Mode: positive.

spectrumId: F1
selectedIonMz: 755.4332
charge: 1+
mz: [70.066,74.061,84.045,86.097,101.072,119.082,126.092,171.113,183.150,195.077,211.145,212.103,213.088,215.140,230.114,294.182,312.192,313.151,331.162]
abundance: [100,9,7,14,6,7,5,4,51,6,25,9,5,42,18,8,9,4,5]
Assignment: By mass alone: 119.082 C4H11N2O2+, 101.072 C4H9N2O+, 86.097 C5H12N+, 84.045 C4H6NO+. Eluted at 229 s.

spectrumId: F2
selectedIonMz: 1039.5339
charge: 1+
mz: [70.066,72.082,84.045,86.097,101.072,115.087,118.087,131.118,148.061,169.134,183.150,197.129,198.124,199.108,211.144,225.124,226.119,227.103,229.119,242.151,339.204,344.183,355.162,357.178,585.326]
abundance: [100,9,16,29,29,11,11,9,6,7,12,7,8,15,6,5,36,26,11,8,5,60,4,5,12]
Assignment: By mass alone: 169.134 C9H17N2O+, 148.061 C5H10NO4+, 131.118 C6H15N2O+, 118.087 C5H12NO2+, 115.087 C5H11N2O+, 101.072 C4H9N2O+, 86.097 C5H12N+, 84.045 C4H6NO+. Eluted at 209 s.

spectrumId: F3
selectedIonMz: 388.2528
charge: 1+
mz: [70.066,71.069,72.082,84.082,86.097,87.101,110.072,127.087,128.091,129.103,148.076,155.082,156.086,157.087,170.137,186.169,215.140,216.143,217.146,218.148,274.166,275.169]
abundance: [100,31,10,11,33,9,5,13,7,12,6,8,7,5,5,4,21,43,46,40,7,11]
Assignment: By mass alone: 155.082 C7H11N2O2+, 129.103 C6H13N2O+, 127.087 C6H11N2O+, 110.072 C5H8N3+, 86.097 C5H12N+, 84.082 C5H10N+. Eluted at 190 s.

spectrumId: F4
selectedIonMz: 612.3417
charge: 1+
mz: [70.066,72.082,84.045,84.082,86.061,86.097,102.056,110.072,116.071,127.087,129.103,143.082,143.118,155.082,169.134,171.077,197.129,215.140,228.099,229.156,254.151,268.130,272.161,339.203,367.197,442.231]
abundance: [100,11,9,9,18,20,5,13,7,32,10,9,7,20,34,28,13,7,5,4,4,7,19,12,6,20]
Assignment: By mass alone: 171.077 C7H11N2O3+, 169.134 C9H17N2O+, 155.082 C7H11N2O2+, 143.118 C7H15N2O+, 143.082 C6H11N2O2+, 129.103 C6H13N2O+, 127.087 C6H11N2O+, 116.071 C5H10NO2+, 110.072 C5H8N3+, 102.056 C4H8NO2+, 86.097 C5H12N+, 86.061 C4H8NO+, 84.082 C5H10N+, 84.045 C4H6NO+. Eluted at 210 s.

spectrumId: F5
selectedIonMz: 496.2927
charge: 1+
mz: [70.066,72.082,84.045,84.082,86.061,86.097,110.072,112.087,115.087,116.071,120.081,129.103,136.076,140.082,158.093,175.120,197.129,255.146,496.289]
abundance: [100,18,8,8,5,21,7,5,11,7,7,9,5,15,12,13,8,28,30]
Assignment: By mass alone: 158.093 C6H12N3O2+, 140.082 C6H10N3O+, 129.103 C6H13N2O+, 120.081 C8H10N+, 116.071 C5H10NO2+, 115.087 C5H11N2O+, 112.087 C5H10N3+, 110.072 C5H8N3+, 86.097 C5H12N+, 84.082 C5H10N+, 84.045 C4H6NO+. Eluted at 196 s.

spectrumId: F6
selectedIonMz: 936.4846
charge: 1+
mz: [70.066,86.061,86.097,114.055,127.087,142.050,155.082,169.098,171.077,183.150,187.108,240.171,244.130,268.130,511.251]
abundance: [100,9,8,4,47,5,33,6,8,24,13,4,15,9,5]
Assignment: By mass alone: 171.077 C7H11N2O3+, 169.098 C8H13N2O2+, 155.082 C7H11N2O2+, 127.087 C6H11N2O+, 86.097 C5H12N+, 86.061 C4H8NO+. Eluted at 224 s.

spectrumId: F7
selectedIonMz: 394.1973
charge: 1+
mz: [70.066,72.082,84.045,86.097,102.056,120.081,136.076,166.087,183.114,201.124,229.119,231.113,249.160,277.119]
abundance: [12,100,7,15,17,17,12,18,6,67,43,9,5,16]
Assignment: Likely Val-Glu-Phe, CC(C)C(N)C(=O)NC(CCC(=O)O)C(=O)NC(Cc1ccccc1)C(=O)O or a close isomer (C19H27N3O6, [M+H]+). Estimated probability 0.71. Eluted at 217 s.
Peak assignments: 277.119 C14H17N2O4+ (C5H11NO2 lost); 249.160 C14H21N2O2+ (C5H7NO4 lost); 231.113 C13H15N2O2+ (C6H13NO4 lost); 229.119 C10H17N2O4+ (C9H11NO2 lost); 201.124 C9H17N2O3+ (C10H11NO3 lost); 183.114 C9H15N2O2+; 166.087 C9H12NO2+; 136.076 C8H10NO+; 120.081 C8H10N+; 102.056 C4H8NO2+; 86.097 C5H12N+; 84.045 C4H6NO+; 72.082 C4H10N+; 70.066 C4H8N+
Candidates for C19H27N3O6 [M+H]+, with the chance of each: Val-Glu-Phe, CC(C)C(N)C(=O)NC(CCC(=O)O)C(=O)NC(Cc1ccccc1)C(=O)O, p=0.71; not listed, p=0.29

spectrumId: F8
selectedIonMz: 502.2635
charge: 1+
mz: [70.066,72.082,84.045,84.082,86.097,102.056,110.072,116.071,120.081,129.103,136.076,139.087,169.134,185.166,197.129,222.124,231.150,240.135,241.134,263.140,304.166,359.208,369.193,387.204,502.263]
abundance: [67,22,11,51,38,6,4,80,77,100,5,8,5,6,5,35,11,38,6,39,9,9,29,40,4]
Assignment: By mass alone: 139.087 C7H11N2O+, 129.103 C6H13N2O+, 120.081 C8H10N+, 116.071 C5H10NO2+, 102.056 C4H8NO2+, 86.097 C5H12N+, 84.082 C5H10N+, 84.045 C4H6NO+. Eluted at 238 s.

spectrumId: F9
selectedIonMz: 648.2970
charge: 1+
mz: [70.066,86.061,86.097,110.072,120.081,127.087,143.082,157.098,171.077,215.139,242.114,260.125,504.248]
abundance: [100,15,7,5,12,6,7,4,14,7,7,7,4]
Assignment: By mass alone: 171.077 C7H11N2O3+, 143.082 C6H11N2O2+, 127.087 C6H11N2O+, 120.081 C8H10N+, 86.097 C5H12N+, 86.061 C4H8NO+. Eluted at 205 s.

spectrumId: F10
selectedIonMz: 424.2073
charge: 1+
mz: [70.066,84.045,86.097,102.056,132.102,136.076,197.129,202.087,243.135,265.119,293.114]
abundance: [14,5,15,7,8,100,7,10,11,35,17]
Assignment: Tentatively Tyr-Glu-Ile, CCC(C)C(NC(=O)C(CCC(=O)O)NC(=O)C(N)Cc1ccc(O)cc1)C(=O)O or a related isomer (C20H29N3O7, [M+H]+). Estimated probability 0.52. Eluted at 233 s.
Peak assignments: 293.114 C14H17N2O5+ (C6H13NO2 lost); 265.119 C13H17N2O4+ (C7H13NO3 lost); 243.135 C11H19N2O4+ (C9H11NO3 lost); 202.087 C12H12NO2+; 197.129 C10H17N2O2+; 136.076 C8H10NO+; 132.102 C6H14NO2+; 102.056 C4H8NO2+; 86.097 C5H12N+; 84.045 C4H6NO+; 70.066 C4H8N+
Candidates for C20H29N3O7 [M+H]+, with the chance of each: Tyr-Glu-Ile, CCC(C)C(NC(=O)C(CCC(=O)O)NC(=O)C(N)Cc1ccc(O)cc1)C(=O)O, p=0.06; Tyr-Glu-Leu, CC(C)CC(NC(=O)C(CCC(=O)O)NC(=O)C(N)Cc1ccc(O)cc1)C(=O)O, p=0.05; not listed, p=0.89

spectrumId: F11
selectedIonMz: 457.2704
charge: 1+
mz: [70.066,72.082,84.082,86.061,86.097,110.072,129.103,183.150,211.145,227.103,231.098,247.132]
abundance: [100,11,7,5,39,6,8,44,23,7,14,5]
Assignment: By mass alone: 129.103 C6H13N2O+, 110.072 C5H8N3+, 86.097 C5H12N+, 84.082 C5H10N+. Eluted at 200 s.

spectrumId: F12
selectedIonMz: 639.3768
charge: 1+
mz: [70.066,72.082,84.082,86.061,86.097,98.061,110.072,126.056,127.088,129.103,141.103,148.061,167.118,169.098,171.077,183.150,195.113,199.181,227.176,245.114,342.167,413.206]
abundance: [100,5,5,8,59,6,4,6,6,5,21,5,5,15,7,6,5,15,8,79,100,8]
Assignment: By mass alone: 171.077 C7H11N2O3+, 169.098 C8H13N2O2+, 141.103 C7H13N2O+, 127.088 C6H11N2O+, 126.056 C6H8NO2+, 98.061 C5H8NO+, 86.097 C5H12N+, 86.061 C4H8NO+. Eluted at 234 s.

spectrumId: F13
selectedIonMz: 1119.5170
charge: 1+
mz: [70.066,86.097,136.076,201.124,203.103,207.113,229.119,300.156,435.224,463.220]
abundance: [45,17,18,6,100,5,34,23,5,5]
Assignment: By mass alone: 136.076 C8H10NO+, 86.097 C5H12N+. Eluted at 209 s.

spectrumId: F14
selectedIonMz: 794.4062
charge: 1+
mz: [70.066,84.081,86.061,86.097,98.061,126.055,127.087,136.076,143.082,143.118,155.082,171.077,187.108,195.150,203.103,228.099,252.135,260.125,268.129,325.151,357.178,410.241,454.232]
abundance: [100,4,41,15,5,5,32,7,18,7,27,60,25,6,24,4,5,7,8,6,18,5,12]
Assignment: By mass alone: 171.077 C7H11N2O3+, 155.082 C7H11N2O2+, 143.118 C7H15N2O+, 143.082 C6H11N2O2+, 136.076 C8H10NO+, 127.087 C6H11N2O+, 86.097 C5H12N+, 86.061 C4H8NO+. Eluted at 224 s.

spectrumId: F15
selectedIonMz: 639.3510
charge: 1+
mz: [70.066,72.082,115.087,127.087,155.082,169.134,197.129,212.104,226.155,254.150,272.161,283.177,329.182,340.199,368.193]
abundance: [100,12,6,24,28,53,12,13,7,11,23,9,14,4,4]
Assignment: Best ion formula, uncertain: C33H47N6O7+. This spectrum alone may not be enough to confirm it. Estimated probability 0.60. Eluted at 186 s.
Peak assignments: 340.199 C15H26N5O4+; 329.182 C14H25N4O5+; 272.161 C12H22N3O4+; 254.150 C12H20N3O3+; 226.155 C11H20N3O2+; 212.104 C9H14N3O3+; 197.129 C10H17N2O2+; 169.134 C9H17N2O+; 155.082 C7H11N2O2+; 127.087 C6H11N2O+; 115.087 C5H11N2O+; 72.082 C4H10N+; 70.066 C4H8N+

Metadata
Source: Bifidobacterium longum
Acquired on: Q Exactive
Method: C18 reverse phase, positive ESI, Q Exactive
Treatment: no chemical mixture (control)
Strain: ATCC 15697
Time: 24 h
Extract: methanol-water 1:1
Title: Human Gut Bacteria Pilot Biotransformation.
Tags: biotransformation, hamburger
MassIVE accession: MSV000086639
